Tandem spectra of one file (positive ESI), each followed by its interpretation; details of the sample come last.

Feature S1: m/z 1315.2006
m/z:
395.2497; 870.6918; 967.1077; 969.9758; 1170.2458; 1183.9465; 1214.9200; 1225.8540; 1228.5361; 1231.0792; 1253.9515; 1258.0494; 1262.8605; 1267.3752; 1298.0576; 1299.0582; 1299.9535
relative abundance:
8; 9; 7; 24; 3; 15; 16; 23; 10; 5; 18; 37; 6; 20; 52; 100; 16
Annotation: Composition C90H156NO4+; not identified further. This ion alone may not settle the call. Some main peaks are unassigned, so the spectrum may be mixed. Retention 1714 s.

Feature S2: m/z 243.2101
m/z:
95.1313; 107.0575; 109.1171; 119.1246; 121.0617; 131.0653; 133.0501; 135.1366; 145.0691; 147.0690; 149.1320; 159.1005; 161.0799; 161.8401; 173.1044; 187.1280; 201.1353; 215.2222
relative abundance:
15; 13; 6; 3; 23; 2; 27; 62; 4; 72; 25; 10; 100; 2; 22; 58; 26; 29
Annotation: Composition C18H27+; not identified further. This scan alone may not settle the call. Some main peaks are unassigned, so the spectrum may be mixed. Retention 1706 s.

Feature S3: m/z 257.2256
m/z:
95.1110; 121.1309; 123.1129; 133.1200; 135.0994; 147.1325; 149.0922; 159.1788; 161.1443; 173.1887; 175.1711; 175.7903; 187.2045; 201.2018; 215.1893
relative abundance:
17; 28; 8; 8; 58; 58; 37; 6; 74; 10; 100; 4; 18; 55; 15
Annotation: Composition C19H29+; not identified further. This scan alone may not settle the call. Some main peaks are unassigned, so the spectrum may be mixed. Retention 1708 s.

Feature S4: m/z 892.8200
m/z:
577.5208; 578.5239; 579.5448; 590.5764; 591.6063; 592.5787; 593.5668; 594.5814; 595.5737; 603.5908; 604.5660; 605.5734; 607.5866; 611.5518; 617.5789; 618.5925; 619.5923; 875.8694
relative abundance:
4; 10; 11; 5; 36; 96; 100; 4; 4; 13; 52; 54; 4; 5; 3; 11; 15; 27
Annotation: Tentative composition C56H108NO6+. What was isolated is the M+2 isotope of that ion. Confidence 0.63. Retention 1700 s.

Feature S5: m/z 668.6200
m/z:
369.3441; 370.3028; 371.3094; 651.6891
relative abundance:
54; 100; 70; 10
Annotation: Tentative composition C41H82NO5+. This scan alone may not settle the call. Some main peaks are unassigned, so the spectrum may be mixed. Retention 1704 s.

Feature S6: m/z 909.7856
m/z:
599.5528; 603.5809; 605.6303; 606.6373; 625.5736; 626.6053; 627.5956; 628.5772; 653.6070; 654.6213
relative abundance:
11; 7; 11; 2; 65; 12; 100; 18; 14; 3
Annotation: Composition C57H106NaO6+; not identified further. This scan alone may not settle the call. Retention 1716 s.

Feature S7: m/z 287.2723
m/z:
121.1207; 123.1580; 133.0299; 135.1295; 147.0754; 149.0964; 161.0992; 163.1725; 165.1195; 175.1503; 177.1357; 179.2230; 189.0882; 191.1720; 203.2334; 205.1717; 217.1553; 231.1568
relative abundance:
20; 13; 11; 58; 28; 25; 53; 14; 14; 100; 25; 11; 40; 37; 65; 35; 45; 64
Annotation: Composition C21H35+; not identified further. This scan alone may not settle the call. Some main peaks are unassigned, so the spectrum may be mixed. Retention 1710 s.

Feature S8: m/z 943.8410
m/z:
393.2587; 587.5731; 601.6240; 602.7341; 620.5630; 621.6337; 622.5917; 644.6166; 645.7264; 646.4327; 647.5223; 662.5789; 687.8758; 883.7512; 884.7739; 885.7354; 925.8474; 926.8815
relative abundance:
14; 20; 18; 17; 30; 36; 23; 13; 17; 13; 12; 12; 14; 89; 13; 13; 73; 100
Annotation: Tentative composition C59H111N2O6+. This ion alone may not settle the call. Retention 1697 s.

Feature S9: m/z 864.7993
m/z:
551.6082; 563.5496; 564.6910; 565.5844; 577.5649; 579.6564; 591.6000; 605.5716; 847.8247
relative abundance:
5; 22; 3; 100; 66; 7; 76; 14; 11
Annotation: Composition C54H106NO6+; not identified further. This scan alone may not settle the call. Retention 1704 s.

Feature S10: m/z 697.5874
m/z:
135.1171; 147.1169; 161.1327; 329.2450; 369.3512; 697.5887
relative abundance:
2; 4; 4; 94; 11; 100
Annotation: Ion C47H78NaO2+, likely [M+Na]+ of C47H78O2; structure open. Likely class: Steroids and steroid derivatives. Confidence 0.95. Retention 1713 s.
Peaks: 147.1169 = C11H15+; 161.1327 = C12H17+; 329.2450 = C20H34NaO2+; 369.3512 = C27H45+; 697.5887 = C47H78NaO2+ precursor

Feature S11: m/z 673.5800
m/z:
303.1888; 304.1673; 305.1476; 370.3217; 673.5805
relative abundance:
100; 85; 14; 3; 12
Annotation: Tentative composition C45H76NaO2+. What was isolated is the M+2 isotope of that ion. Retention 1708 s.

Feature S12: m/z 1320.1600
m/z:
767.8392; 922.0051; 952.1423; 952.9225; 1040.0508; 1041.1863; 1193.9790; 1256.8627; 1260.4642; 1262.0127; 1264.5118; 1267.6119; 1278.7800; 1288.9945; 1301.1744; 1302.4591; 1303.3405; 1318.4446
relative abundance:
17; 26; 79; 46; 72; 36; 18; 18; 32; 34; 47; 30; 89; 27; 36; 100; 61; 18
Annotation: Composition C90H152NaO4+; not identified further. This ion alone may not settle the call. Retention 1711 s.

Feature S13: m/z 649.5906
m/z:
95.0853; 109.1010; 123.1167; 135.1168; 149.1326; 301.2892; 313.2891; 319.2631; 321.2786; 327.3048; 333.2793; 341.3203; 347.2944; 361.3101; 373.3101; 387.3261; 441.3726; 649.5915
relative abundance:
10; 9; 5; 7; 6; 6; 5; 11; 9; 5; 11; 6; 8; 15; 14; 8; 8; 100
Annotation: Tentative composition C45H77O2+. Confidence 0.77. Retention 1708 s.
Peaks: 95.0853 = C7H11+; 109.1010 = C8H13+; 123.1167 = C9H15+; 135.1168 = C10H15+; 149.1326 = C11H17+; 301.2892 = C22H37+; 313.2891 = C23H37+; 319.2631 = C21H35O2+; 321.2786 = C21H37O2+; 327.3048 = C24H39+; 333.2793 = C22H37O2+; 341.3203 = C25H41+; 347.2944 = C23H39O2+; 361.3101 = C24H41O2+; 373.3101 = C25H41O2+; 387.3261 = C26H43O2+; 441.3726 = C30H49O2+; 649.5915 = C45H77O2+ precursor

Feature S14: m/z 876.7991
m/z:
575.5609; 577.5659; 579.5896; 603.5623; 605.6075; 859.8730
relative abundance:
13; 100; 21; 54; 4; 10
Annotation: Composition C55H106NO6+; not identified further. This scan alone may not settle the call. Retention 1702 s.

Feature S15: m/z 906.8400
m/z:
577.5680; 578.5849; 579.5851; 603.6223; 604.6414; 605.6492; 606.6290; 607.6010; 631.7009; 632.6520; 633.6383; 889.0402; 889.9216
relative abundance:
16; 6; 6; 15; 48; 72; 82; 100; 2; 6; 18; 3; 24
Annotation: Tentative composition C57H110NO6+. What was isolated is the M+2 isotope of that ion. Retention 1718 s.

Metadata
Organism: Homo sapiens
Instrument: LTQ Velos ETD
Preparation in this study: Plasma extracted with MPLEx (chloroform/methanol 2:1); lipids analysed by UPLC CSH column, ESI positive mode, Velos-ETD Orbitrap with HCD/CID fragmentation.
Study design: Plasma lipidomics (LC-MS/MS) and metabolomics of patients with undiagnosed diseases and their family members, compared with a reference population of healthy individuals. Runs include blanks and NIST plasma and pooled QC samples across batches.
Material: blood plasma
Method: LC-MS/MS lipidomics, positive mode
Clinical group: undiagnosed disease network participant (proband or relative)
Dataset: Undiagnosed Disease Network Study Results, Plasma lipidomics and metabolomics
Keywords: metabolomics, lipidomics, rare disease, undiagnosed diseases, plasma
Accession: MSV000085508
